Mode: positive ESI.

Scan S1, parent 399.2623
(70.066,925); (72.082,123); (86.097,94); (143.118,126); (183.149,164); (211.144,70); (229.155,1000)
[M+H]+ of C19H34N4O5; a weak lead is CCC(C)C(NC(=O)C1CCCN1C(=O)C(NC(=O)C(C)N)C(C)C)C(=O)O or something close to it. Retention time: 196 s.
Structure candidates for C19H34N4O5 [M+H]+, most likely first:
  CCC(C)C(NC(=O)C1CCCN1C(=O)C(NC(=O)C(C)N)C(C)C)C(=O)O 0.36
  CC(C)CC(NC(=O)C1CCCN1C(=O)C(NC(=O)C(C)N)C(C)C)C(=O)O (in silico) 0.03
  other 0.61
Peak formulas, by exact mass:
  70.066 C4H8N+
  72.082 C4H10N+
  86.097 C5H12N+
  143.118 C7H15N2O+
  183.149 C10H19N2O+
  211.144 C11H19N2O2+ (loss of C8H16N2O3)
  229.155 C11H21N2O3+ (loss of C8H14N2O2)

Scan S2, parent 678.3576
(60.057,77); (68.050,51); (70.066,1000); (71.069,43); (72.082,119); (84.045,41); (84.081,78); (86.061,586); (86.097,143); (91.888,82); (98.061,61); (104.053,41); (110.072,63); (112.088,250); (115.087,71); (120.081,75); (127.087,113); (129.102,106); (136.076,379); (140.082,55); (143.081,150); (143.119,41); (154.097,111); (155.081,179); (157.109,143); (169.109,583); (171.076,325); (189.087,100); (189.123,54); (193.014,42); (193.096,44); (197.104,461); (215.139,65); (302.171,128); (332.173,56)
Best ion formula, uncertain: C30H48N9O9+. Retention time: 186 s.
Structure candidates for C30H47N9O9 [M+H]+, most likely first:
  CC(C)CC(NC(=O)CNC(=O)C1CC(O)CN1C(=O)C(Cc1ccc(O)cc1)NC(=O)CNC(=O)C(N)CCCNC(=N)N)C(=O)O (in silico) 0.11
  other 0.89
Peak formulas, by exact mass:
  68.050 C4H6N+
  70.066 C4H8N+
  72.082 C4H10N+
  84.045 C4H6NO+
  84.081 C5H10N+
  86.061 C4H8NO+
  86.097 C5H12N+
  98.061 C5H8NO+
  110.072 C5H8N3+
  112.088 C5H10N3+
  115.087 C5H11N2O+
  120.081 C8H10N+
  127.087 C6H11N2O+
  129.102 C6H13N2O+
  136.076 C8H10NO+
  140.082 C6H10N3O+
  143.081 C6H11N2O2+
  143.119 C7H15N2O+
  154.097 C7H12N3O+
  155.081 C7H11N2O2+
  157.109 C6H13N4O+
  169.109 C7H13N4O+
  171.076 C7H11N2O3+
  189.087 C7H13N2O4+
  189.123 C8H17N2O3+
  193.014 C9H5O5+
  197.104 C8H13N4O2+
  215.139 C10H19N2O3+
  302.171 C13H24N3O5+
  332.173 C16H22N5O3+

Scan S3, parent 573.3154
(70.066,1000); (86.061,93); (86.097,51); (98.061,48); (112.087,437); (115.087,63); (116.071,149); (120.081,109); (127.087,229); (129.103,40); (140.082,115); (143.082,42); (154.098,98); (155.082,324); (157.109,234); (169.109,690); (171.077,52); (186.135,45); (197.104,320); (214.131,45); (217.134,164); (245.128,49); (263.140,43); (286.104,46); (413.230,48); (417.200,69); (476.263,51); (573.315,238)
[M+H]+ of C27H40N8O6; a weak lead is NC(N)=NCCCC(N)C(=O)NCC(=O)N1CCCC1C(=O)NC(Cc1ccccc1)C(=O)N1CCCC1C(=O)O or something close to it. Retention time: 186 s.
Structure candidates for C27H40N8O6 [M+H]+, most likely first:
  NC(N)=NCCCC(N)C(=O)NCC(=O)N1CCCC1C(=O)NC(Cc1ccccc1)C(=O)N1CCCC1C(=O)O 0.14
  other 0.86
Peak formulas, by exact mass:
  70.066 C4H8N+
  86.061 C4H8NO+
  86.097 C5H12N+
  98.061 C5H8NO+
  112.087 C5H10N3+
  115.087 C5H11N2O+
  116.071 C5H10NO2+
  120.081 C8H10N+
  127.087 C6H11N2O+
  129.103 C6H13N2O+
  140.082 C6H10N3O+
  143.082 C6H11N2O2+
  154.098 C7H12N3O+
  155.082 C7H11N2O2+
  157.109 C6H13N4O+
  169.109 C7H13N4O+
  171.077 C7H11N2O3+
  186.135 C7H16N5O+
  197.104 C8H13N4O2+
  214.131 C8H16N5O2+
  217.134 C13H17N2O+
  245.128 C14H17N2O2+
  263.140 C14H19N2O3+
  413.230 C21H29N6O3+ (loss of C6H12N2O3)
  417.200 C18H25N8O4+ (loss of C9H16O2)
  476.263 C22H34N7O5+ (loss of C5H7NO)
  573.315 C27H41N8O6+ precursor

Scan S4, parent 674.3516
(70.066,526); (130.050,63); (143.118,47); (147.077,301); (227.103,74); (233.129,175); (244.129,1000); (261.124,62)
[M+H]+ of C32H47N7O9; a weak lead is CC(N)C(=O)NC(C(=O)N1CCCC1C(=O)NC(Cc1ccc(O)cc1)C(=O)N1CCCC1C(=O)NC(CCC(N)=O)C(=O)O)C(C)C or something close to it. Retention time: 193 s.
Structure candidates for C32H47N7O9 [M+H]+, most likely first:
  CC(N)C(=O)NC(C(=O)N1CCCC1C(=O)NC(Cc1ccc(O)cc1)C(=O)N1CCCC1C(=O)NC(CCC(N)=O)C(=O)O)C(C)C 0.56
  other 0.44
Peak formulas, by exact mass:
  70.066 C4H8N+
  130.050 C5H8NO3+
  143.118 C7H15N2O+
  147.077 C5H11N2O3+
  227.103 C10H15N2O4+
  233.129 C13H17N2O2+
  244.129 C10H18N3O4+
  261.124 C14H17N2O3+

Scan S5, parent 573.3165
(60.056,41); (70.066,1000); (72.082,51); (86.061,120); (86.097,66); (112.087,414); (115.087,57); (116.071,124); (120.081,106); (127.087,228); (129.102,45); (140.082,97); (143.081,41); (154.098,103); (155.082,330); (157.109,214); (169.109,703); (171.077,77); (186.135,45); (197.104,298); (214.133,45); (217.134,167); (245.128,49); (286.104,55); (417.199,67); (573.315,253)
[M+H]+ of C27H40N8O6; a weak lead is NC(N)=NCCCC(N)C(=O)NCC(=O)N1CCCC1C(=O)NC(Cc1ccccc1)C(=O)N1CCCC1C(=O)O or something close to it. Retention time: 181 s.
Structure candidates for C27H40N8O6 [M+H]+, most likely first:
  NC(N)=NCCCC(N)C(=O)NCC(=O)N1CCCC1C(=O)NC(Cc1ccccc1)C(=O)N1CCCC1C(=O)O 0.14
  other 0.86
Peak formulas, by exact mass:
  70.066 C4H8N+
  72.082 C4H10N+
  86.061 C4H8NO+
  86.097 C5H12N+
  112.087 C5H10N3+
  115.087 C5H11N2O+
  116.071 C5H10NO2+
  120.081 C8H10N+
  127.087 C6H11N2O+
  129.102 C6H13N2O+
  140.082 C6H10N3O+
  143.081 C6H11N2O2+
  154.098 C7H12N3O+
  155.082 C7H11N2O2+
  157.109 C6H13N4O+
  169.109 C7H13N4O+
  171.077 C7H11N2O3+
  186.135 C7H16N5O+
  197.104 C8H13N4O2+
  217.134 C13H17N2O+
  245.128 C14H17N2O2+
  286.104 C11H16N3O6+
  417.199 C18H25N8O4+ (loss of C9H16O2)
  573.315 C27H41N8O6+ precursor

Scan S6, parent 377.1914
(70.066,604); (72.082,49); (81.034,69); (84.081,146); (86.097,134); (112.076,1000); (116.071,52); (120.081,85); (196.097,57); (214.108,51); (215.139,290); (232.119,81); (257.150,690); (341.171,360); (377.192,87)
Mass differences fit 2 H2O to 341.171, C6H10O5 to 215.139. Small ions: 120.081 C8H10N+, 116.071 C5H10NO2+, 112.076 C6H10NO+, 86.097 C5H12N+, 84.081 C5H10N+, 81.034 C5H5O+. No confident formula. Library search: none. Retention time: 190 s.

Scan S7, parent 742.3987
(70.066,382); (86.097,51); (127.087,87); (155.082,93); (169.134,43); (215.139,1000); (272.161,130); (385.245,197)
Small ions: 155.082 C7H11N2O2+, 127.087 C6H11N2O+, 86.097 C5H12N+, 70.066 C4H8N+. No confident formula. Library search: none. Retention time: 194 s.

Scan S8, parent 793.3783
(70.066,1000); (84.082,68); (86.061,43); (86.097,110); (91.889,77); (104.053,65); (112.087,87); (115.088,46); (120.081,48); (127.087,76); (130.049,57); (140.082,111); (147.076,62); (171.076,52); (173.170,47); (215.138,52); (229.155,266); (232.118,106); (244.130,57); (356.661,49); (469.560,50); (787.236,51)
Best ion formula, uncertain: C32H57N8O13S+. Retention time: 184 s.
Peak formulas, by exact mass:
  70.066 C4H8N+
  84.082 C5H10N+
  86.061 C4H8NO+
  86.097 C5H12N+
  104.053 C4H10NS+
  112.087 C5H10N3+
  115.088 C5H11N2O+
  120.081 C8H10N+
  127.087 C6H11N2O+
  130.049 C5H8NO3+
  140.082 C6H10N3O+
  147.076 C5H11N2O3+
  229.155 C11H21N2O3+
  232.118 C10H18NO5+
  244.130 C10H18N3O4+

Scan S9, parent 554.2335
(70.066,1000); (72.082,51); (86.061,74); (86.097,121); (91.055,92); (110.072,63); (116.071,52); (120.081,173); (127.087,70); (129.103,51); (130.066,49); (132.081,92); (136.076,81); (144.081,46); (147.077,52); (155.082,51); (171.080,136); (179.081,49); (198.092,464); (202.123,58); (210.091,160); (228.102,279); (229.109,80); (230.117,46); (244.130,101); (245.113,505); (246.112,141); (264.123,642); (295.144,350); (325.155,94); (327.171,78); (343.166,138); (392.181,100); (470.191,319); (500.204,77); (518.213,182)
Best ion formula, uncertain: C25H36N3O11+. A better scan would help confirm this. Retention time: 184 s.
Peak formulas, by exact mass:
  70.066 C4H8N+
  72.082 C4H10N+
  86.061 C4H8NO+
  86.097 C5H12N+
  91.055 C7H7+
  110.072 C5H8N3+
  116.071 C5H10NO2+
  120.081 C8H10N+
  127.087 C6H11N2O+
  129.103 C6H13N2O+
  130.066 C9H8N+
  132.081 C9H10N+
  136.076 C8H10NO+
  144.081 C10H10N+
  147.077 C5H11N2O3+
  155.082 C7H11N2O2+
  171.080 C12H11O+
  179.081 C9H11N2O2+
  198.092 C13H12NO+
  202.123 C13H16NO+
  210.091 C14H12NO+
  228.102 C14H14NO2+
  230.117 C14H16NO2+
  244.130 C10H18N3O4+
  245.113 C10H17N2O5+
  246.112 C14H16NO3+
  264.123 C14H18NO4+
  295.144 C18H19N2O2+
  325.155 C19H21N2O3+
  327.171 C19H23N2O3+
  343.166 C19H23N2O4+
  392.181 C19H26N3O6+ (loss of C6H10O5)
  470.191 C24H28N3O7+ (loss of CH8O4)
  500.204 C25H30N3O8+ (loss of 3 H2O)
  518.213 C25H32N3O9+ (loss of 2 H2O)

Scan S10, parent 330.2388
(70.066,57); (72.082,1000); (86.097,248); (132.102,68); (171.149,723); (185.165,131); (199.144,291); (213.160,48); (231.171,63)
C16H32N3O4+; most likely C16H31N3O4 as [M+H]+. No structure assigned. Retention time: 192 s.
Structure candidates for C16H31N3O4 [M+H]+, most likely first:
  Val-Val-Leu, CC(C)CC(NC(=O)C(NC(=O)C(N)C(C)C)C(C)C)C(=O)O 0.29
  Val-Val-Ile, CCC(C)C(NC(=O)C(NC(=O)C(N)C(C)C)C(C)C)C(=O)O 0.18
  other 0.53
Peak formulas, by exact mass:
  70.066 C4H8N+
  72.082 C4H10N+
  86.097 C5H12N+
  132.102 C6H14NO2+ (loss of C10H18N2O2)
  171.149 C9H19N2O+ (loss of C7H13NO3)
  185.165 C10H21N2O+ (loss of C6H11NO3)
  199.144 C10H19N2O2+ (loss of C6H13NO2)
  213.160 C11H21N2O2+ (loss of C5H11NO2)
  231.171 C11H23N2O3+ (loss of C5H9NO)

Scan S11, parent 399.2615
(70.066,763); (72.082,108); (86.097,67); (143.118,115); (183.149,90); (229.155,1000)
[M+H]+ of C19H34N4O5; a weak lead is CCC(C)C(NC(=O)C1CCCN1C(=O)C(NC(=O)C(C)N)C(C)C)C(=O)O or something close to it. Retention time: 190 s.
Structure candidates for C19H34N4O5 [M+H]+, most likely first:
  CCC(C)C(NC(=O)C1CCCN1C(=O)C(NC(=O)C(C)N)C(C)C)C(=O)O 0.36
  CC(C)CC(NC(=O)C1CCCN1C(=O)C(NC(=O)C(C)N)C(C)C)C(=O)O (in silico) 0.03
  other 0.61
Peak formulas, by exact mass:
  70.066 C4H8N+
  72.082 C4H10N+
  86.097 C5H12N+
  143.118 C7H15N2O+
  183.149 C10H19N2O+
  229.155 C11H21N2O3+ (loss of C8H14N2O2)

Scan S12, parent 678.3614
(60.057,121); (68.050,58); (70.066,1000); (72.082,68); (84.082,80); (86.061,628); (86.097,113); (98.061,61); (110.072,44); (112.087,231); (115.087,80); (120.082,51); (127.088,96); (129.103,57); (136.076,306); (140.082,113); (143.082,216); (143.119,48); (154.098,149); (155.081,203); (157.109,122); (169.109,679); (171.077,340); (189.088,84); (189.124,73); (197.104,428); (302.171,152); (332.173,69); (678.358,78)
Best ion formula, uncertain: C30H48N9O9+. Retention time: 188 s.
Structure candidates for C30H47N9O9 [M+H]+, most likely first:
  CC(C)CC(NC(=O)CNC(=O)C1CC(O)CN1C(=O)C(Cc1ccc(O)cc1)NC(=O)CNC(=O)C(N)CCCNC(=N)N)C(=O)O (in silico) 0.11
  other 0.89
Peak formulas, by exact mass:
  68.050 C4H6N+
  70.066 C4H8N+
  72.082 C4H10N+
  84.082 C5H10N+
  86.061 C4H8NO+
  86.097 C5H12N+
  98.061 C5H8NO+
  110.072 C5H8N3+
  112.087 C5H10N3+
  115.087 C5H11N2O+
  120.082 C8H10N+
  127.088 C6H11N2O+
  129.103 C6H13N2O+
  136.076 C8H10NO+
  140.082 C6H10N3O+
  143.082 C6H11N2O2+
  143.119 C7H15N2O+
  154.098 C7H12N3O+
  155.081 C7H11N2O2+
  157.109 C6H13N4O+
  169.109 C7H13N4O+
  171.077 C7H11N2O3+
  189.088 C7H13N2O4+
  189.124 C8H17N2O3+
  197.104 C8H13N4O2+
  332.173 C16H22N5O3+
  678.358 C30H48N9O9+ precursor

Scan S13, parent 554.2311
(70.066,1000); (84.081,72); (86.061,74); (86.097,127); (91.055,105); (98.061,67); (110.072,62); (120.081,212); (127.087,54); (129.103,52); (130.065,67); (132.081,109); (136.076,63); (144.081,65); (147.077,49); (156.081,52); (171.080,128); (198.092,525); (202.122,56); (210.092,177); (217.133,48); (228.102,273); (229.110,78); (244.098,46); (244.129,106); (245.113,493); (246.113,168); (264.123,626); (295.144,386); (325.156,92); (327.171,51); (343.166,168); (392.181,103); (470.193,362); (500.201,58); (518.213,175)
Small ions: 156.081 C11H10N+, 144.081 C10H10N+, 132.081 C9H10N+, 130.065 C9H8N+, 129.103 C6H13N2O+, 127.087 C6H11N2O+, 120.081 C8H10N+, 110.072 C5H8N3+, 98.061 C5H8NO+, 91.055 C7H7+, 86.097 C5H12N+, 86.061 C4H8NO+, 84.081 C5H10N+, 70.066 C4H8N+. No confident formula. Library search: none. Retention time: 185 s.

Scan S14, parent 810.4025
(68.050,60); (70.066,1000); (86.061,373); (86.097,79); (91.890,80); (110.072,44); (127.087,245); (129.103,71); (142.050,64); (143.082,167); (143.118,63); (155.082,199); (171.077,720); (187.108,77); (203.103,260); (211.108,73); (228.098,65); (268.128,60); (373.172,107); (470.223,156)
Small ions: 171.077 C7H11N2O3+, 155.082 C7H11N2O2+, 143.118 C7H15N2O+, 143.082 C6H11N2O2+, 142.050 C6H8NO3+, 129.103 C6H13N2O+, 127.087 C6H11N2O+, 86.097 C5H12N+, 86.061 C4H8NO+. No confident formula. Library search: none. Retention time: 197 s.

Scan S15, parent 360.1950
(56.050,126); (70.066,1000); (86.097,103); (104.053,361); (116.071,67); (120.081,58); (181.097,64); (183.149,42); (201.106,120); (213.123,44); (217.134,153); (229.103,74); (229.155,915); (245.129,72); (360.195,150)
C16H30N3O4S+; most likely C16H29N3O4S as [M+H]+. No structure assigned. Likely class: Carboxylic acids and derivatives. Retention time: 193 s.
Structure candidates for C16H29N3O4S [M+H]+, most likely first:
  Met-Pro-Leu, CSCCC(N)C(=O)N1CCCC1C(=O)NC(CC(C)C)C(=O)O 0.20
  Met-Pro-Ile, CCC(C)C(NC(=O)C1CCCN1C(=O)C(N)CCSC)C(=O)O 0.17
  other 0.63
Peak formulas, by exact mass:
  56.050 C3H6N+
  70.066 C4H8N+
  86.097 C5H12N+
  104.053 C4H10NS+
  116.071 C5H10NO2+
  120.081 C8H10N+
  181.097 C9H13N2O2+ (loss of C7H17NO2S)
  183.149 C10H19N2O+ (loss of C6H11NO3S)
  201.106 C9H17N2OS+ (loss of C7H13NO3)
  213.123 C10H17N2O3+ (loss of C6H13NOS)
  217.134 C13H17N2O+ (loss of C3H13NO3S)
  229.155 C11H21N2O3+ (loss of C5H9NOS)
  245.129 C14H17N2O2+ (loss of C2H13NO2S)
  360.195 C16H30N3O4S+ precursor

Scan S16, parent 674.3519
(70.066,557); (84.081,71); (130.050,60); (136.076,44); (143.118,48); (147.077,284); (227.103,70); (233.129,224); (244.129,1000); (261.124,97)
[M+H]+ of C32H47N7O9; a weak lead is CC(N)C(=O)NC(C(=O)N1CCCC1C(=O)NC(Cc1ccc(O)cc1)C(=O)N1CCCC1C(=O)NC(CCC(N)=O)C(=O)O)C(C)C or something close to it. Retention time: 182 s.
Structure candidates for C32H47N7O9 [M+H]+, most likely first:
  CC(N)C(=O)NC(C(=O)N1CCCC1C(=O)NC(Cc1ccc(O)cc1)C(=O)N1CCCC1C(=O)NC(CCC(N)=O)C(=O)O)C(C)C 0.56
  other 0.44
Peak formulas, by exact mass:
  70.066 C4H8N+
  84.081 C5H10N+
  130.050 C5H8NO3+
  136.076 C8H10NO+
  143.118 C7H15N2O+
  147.077 C5H11N2O3+
  227.103 C10H15N2O4+
  233.129 C13H17N2O2+
  244.129 C10H18N3O4+
  261.124 C14H17N2O3+

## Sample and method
Species: Bacteroides vulgatus
MS platform: Q Exactive
Preparation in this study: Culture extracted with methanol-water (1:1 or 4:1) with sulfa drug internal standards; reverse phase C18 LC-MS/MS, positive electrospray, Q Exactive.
Extract: methanol-water 1:1
Method: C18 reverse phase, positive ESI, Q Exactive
Treatment: chemical mixture added
Time: 6 h
Strain: ATCC 8482
Project: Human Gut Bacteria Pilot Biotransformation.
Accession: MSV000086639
